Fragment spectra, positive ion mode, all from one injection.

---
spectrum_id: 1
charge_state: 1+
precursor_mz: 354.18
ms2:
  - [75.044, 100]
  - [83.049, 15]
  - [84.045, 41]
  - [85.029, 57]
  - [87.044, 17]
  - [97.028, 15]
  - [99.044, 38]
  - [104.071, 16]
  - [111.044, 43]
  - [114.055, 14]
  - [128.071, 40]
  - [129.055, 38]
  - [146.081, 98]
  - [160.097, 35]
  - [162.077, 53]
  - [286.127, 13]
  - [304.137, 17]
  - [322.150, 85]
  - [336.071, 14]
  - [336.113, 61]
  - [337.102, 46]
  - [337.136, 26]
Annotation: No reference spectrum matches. No formula scored well. Low-mass fragments fit 160.097 C7H14NO3+, 146.081 C6H12NO3+, 128.071 C6H10NO2+, 114.055 C5H8NO2+, 111.044 C6H7O2+, 104.071 C4H10NO2+, 99.044 C5H7O2+, 97.028 C5H5O2+, 87.044 C4H7O2+, 85.029 C4H5O2+, 84.045 C4H6NO+, 83.049 C5H7O+, 75.044 C3H7O2+. Eluted at 1.2 min.

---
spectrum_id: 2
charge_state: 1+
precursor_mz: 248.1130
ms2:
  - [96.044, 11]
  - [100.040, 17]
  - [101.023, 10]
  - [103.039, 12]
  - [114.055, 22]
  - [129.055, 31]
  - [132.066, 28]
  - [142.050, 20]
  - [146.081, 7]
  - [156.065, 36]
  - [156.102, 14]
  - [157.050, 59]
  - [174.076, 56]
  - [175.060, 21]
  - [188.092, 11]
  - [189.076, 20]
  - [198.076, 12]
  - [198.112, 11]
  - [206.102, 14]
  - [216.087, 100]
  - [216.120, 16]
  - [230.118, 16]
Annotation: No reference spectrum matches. No formula scored well. Low-mass fragments fit 156.102 C8H14NO2+, 146.081 C6H12NO3+, 142.050 C6H8NO3+, 132.066 C5H10NO3+, 129.055 C6H9O3+, 114.055 C5H8NO2+, 103.039 C4H7O3+, 101.023 C4H5O3+, 100.040 C4H6NO2+, 96.044 C5H6NO+. Eluted at 1.8 min.

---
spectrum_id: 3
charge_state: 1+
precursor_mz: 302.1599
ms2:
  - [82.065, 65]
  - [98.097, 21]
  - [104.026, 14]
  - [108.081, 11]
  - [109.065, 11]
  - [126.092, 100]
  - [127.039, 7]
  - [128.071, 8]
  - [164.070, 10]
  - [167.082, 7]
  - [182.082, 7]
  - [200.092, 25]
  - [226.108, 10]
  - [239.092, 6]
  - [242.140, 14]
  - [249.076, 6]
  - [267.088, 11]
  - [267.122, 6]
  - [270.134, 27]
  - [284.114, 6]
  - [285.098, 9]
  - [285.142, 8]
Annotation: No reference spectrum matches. No formula scored well. Low-mass fragments fit 128.071 C6H10NO2+, 127.039 C6H7O3+, 126.092 C7H12NO+, 109.065 C7H9O+, 108.081 C7H10N+, 98.097 C6H12N+, 82.065 C5H8N+. Eluted at 2.5 min.

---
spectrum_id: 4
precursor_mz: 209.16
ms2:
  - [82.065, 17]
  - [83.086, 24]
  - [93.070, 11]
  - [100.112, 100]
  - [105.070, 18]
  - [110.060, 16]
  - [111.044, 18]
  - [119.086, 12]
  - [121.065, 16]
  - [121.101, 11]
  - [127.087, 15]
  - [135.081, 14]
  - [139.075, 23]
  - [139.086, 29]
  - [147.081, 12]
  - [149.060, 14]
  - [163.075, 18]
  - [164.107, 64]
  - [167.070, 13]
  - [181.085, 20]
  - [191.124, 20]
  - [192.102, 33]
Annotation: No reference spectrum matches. No formula scored well. Eluted at 2.9 min.

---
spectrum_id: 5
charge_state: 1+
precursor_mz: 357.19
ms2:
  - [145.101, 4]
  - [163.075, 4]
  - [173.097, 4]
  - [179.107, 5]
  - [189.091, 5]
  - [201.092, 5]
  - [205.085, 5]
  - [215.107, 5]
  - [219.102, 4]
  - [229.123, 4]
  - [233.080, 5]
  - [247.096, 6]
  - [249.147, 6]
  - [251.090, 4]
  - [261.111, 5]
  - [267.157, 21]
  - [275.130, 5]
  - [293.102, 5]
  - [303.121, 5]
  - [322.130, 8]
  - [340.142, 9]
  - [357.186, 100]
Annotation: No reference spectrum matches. No formula scored well. Low-mass fragments fit 145.101 C11H13+. Eluted at 4.0 min.

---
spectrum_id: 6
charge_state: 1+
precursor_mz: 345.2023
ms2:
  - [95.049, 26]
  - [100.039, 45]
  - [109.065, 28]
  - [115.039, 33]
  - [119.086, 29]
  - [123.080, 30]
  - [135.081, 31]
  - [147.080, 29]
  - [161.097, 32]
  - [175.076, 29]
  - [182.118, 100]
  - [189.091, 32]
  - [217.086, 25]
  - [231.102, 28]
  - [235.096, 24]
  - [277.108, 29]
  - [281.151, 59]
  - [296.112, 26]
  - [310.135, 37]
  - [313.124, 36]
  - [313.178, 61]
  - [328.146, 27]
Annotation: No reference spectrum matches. No formula scored well. Low-mass fragments fit 135.081 C9H11O+, 119.086 C9H11+, 115.039 C5H7O3+, 109.065 C7H9O+, 100.039 C4H6NO2+, 95.049 C6H7O+. Eluted at 4.8 min.

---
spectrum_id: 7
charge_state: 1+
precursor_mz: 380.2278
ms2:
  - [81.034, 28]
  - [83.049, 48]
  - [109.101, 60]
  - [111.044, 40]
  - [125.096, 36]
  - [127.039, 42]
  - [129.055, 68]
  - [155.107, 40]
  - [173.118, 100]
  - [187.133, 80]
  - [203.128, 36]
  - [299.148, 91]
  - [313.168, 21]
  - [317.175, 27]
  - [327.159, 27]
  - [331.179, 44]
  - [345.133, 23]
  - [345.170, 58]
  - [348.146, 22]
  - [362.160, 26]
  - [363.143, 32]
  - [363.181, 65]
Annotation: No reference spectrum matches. No formula scored well. Low-mass fragments fit 173.118 C9H17O3+, 129.055 C6H9O3+, 127.039 C6H7O3+, 125.096 C8H13O+, 111.044 C6H7O2+, 109.101 C8H13+, 83.049 C5H7O+, 81.034 C5H5O+. Eluted at 6.6 min.

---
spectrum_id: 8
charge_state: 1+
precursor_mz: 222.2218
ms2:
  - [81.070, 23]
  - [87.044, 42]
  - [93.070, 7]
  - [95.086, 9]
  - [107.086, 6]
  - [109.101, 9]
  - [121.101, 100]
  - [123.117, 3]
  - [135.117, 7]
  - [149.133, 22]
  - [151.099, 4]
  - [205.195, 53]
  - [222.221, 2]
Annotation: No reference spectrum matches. No formula scored well. Low-mass fragments fit 149.133 C11H17+, 135.117 C10H15+, 121.101 C9H13+, 109.101 C8H13+, 107.086 C8H11+, 95.086 C7H11+, 93.070 C7H9+, 81.070 C6H9+. Eluted at 7.2 min.

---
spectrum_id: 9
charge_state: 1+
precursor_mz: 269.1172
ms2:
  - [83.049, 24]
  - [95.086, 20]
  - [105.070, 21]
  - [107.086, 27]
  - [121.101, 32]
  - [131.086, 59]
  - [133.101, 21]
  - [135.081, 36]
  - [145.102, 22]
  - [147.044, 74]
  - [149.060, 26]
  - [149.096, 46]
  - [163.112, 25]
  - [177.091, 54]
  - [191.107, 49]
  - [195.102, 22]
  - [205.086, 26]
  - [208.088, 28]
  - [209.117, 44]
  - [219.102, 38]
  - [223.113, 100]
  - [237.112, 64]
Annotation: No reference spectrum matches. No formula scored well. Low-mass fragments fit 163.112 C11H15O+, 149.096 C10H13O+, 145.102 C11H13+, 135.081 C9H11O+, 133.101 C10H13+, 131.086 C10H11+, 121.101 C9H13+, 107.086 C8H11+, 105.070 C8H9+, 95.086 C7H11+, 83.049 C5H7O+. Eluted at 7.6 min.

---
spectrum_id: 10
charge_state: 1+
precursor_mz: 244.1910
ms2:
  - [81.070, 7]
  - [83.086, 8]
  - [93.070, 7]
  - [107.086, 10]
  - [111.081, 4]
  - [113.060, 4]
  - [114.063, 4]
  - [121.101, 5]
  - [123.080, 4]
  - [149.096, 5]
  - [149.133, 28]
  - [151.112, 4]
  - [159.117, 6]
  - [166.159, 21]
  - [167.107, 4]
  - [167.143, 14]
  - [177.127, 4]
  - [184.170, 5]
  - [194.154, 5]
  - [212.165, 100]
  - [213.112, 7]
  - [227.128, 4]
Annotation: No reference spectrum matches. No formula scored well. Low-mass fragments fit 167.143 C11H19O+, 166.159 C11H20N+, 83.086 C6H11+, 81.070 C6H9+. Eluted at 8.3 min.

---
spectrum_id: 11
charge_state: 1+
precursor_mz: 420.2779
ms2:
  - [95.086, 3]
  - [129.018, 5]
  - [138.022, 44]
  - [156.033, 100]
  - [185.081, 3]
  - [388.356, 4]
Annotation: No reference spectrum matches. No formula scored well. Eluted at 10.5 min.

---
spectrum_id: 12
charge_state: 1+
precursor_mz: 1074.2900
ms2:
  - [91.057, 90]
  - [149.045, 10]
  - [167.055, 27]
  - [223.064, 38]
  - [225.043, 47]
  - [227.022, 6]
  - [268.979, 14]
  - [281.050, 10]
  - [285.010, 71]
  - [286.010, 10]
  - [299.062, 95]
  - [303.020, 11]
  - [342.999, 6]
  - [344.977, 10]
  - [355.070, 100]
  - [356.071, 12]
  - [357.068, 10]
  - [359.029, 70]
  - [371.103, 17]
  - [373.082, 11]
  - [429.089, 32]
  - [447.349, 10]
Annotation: Likely siloxane background ion. Eluted at 11.6 min.

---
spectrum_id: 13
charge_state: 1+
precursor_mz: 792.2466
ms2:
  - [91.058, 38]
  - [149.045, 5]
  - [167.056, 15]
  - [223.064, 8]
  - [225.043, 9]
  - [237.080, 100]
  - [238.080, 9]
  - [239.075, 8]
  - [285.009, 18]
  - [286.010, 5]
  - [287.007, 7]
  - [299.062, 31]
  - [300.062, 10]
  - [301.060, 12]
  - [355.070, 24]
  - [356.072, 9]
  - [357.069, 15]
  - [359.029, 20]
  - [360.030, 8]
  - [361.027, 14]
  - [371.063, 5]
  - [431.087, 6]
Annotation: Likely siloxane background ion. Eluted at 12.8 min.

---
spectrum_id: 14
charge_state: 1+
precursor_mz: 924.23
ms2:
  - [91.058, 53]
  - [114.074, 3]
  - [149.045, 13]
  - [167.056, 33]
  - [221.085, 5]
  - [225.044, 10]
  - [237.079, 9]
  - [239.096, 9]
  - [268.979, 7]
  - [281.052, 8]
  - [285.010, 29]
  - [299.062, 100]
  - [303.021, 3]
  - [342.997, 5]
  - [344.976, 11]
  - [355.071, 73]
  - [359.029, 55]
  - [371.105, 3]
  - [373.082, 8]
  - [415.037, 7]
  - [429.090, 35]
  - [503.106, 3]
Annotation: Likely siloxane background ion. Eluted at 12.8 min.

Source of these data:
Source given for the study: environmental samples
MS platform: Q Exactive
Study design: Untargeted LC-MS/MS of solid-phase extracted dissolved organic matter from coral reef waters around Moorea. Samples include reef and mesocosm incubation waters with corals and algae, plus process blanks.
Extract: solid-phase extraction (PPL)
Material: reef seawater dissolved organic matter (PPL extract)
Setting: coral reef, Moorea
Dataset: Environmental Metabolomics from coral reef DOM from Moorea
